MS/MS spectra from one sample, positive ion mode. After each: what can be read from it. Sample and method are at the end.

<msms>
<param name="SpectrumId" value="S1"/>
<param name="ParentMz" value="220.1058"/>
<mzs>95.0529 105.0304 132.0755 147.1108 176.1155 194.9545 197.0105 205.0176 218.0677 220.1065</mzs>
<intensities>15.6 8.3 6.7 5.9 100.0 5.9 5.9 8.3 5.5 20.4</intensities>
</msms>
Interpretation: Mass differences fit CO2 to 176.1155. tR 0.7 min.

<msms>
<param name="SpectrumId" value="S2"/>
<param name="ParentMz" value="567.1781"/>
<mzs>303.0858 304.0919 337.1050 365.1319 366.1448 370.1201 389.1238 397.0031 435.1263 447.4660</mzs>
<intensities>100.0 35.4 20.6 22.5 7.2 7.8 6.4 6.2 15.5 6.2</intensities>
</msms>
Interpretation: Candidate ion formulas, none certain: C18H36N2O16P+ 0.13. tR 2.0 min.

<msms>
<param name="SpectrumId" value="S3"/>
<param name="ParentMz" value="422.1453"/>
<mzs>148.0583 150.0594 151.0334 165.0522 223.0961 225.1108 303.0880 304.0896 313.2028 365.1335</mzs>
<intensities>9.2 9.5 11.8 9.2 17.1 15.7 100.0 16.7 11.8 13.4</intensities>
<assignment>"C5H10NO4+" "" "" "C9H9O3+" "C12H15O4+" "C12H17O4+" "" "" "" ""</assignment>
</msms>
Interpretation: Tentative composition C20H24NO9+. A better scan would help confirm this. Estimated probability 0.79. tR 2.0 min.

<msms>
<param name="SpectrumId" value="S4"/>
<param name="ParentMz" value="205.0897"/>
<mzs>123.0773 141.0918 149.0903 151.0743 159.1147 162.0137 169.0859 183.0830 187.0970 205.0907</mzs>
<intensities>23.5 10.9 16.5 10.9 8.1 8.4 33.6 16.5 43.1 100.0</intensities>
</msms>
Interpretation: Fragments with one fitting formula: 149.0903 C5H13N2O3+, 141.0918 C8H13O2+. tR 2.4 min.

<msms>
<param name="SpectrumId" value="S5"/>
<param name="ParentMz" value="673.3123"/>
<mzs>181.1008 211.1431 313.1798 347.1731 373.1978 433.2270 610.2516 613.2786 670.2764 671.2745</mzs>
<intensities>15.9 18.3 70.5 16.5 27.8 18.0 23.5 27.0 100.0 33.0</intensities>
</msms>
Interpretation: Tentative composition C32H49O15+. Another ion of the same compound would help confirm this. tR 3.8 min.

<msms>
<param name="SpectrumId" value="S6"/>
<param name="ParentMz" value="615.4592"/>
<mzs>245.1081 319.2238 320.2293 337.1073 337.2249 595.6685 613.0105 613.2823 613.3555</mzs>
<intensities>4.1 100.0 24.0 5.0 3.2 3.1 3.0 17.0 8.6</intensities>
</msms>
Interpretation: Ion formula C36H64NaO6+; adduct and structure open. A better scan would help confirm this. Estimated probability 0.94. tR 4.4 min.

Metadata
Species: Homo sapiens
Instrument: maXis
Material: skin
Clinical group: healthy
Study: DrugMetabolism
